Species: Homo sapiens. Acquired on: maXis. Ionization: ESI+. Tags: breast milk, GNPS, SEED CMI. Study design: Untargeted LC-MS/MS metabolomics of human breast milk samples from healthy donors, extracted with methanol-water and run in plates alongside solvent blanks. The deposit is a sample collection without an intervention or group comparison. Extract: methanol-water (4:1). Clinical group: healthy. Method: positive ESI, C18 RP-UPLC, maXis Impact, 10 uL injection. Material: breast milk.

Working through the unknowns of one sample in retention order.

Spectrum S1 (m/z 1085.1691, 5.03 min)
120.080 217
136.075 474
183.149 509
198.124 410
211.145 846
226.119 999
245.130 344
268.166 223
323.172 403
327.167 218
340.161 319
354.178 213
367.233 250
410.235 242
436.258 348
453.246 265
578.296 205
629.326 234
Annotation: Low-mass fragments fit 120.080 C8H10N+.

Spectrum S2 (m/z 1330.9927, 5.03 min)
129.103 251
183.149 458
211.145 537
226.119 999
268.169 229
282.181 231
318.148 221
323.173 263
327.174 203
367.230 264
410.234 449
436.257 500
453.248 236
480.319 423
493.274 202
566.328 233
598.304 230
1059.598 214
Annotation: Unknown.

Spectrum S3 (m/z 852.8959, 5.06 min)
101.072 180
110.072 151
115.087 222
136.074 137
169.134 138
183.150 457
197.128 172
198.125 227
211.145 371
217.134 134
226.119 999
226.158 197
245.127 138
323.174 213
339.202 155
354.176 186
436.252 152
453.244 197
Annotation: Low-mass fragments fit 169.134 C9H17N2O+, 115.087 C5H11N2O+.

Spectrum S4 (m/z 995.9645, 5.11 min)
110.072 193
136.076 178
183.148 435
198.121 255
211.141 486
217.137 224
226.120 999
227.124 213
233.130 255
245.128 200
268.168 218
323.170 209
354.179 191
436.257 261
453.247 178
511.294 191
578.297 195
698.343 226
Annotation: Low-mass fragments fit 136.076 C8H10NO+.

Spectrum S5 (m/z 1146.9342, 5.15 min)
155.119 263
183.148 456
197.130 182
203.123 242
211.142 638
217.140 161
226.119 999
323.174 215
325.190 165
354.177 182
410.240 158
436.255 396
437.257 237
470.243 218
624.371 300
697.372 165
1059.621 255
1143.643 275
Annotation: Low-mass fragments fit 155.119 C8H15N2O+.

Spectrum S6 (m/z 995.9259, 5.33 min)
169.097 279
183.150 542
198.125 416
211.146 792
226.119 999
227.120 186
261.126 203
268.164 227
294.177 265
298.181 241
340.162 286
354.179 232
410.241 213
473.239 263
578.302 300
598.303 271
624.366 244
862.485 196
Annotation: Not annotated.
